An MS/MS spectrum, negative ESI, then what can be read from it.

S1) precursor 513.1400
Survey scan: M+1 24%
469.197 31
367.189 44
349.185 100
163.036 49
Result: Composition C26H25O11-; not identified further. A better scan would help confirm this. Some main peaks are unassigned, so the spectrum may be mixed. It comes off at 58.9 min. CE 35.

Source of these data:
Listed for the study as a whole: Petroselinum crispum, blank sample
Mass spectrometer: LTQ-FT (Thermo Fisher Scientific)
Run details: treatment: cultivation shelf grown; tissue: shoot; cultivar: Paramount
Data set: LC-MS analysis of parsley
Repository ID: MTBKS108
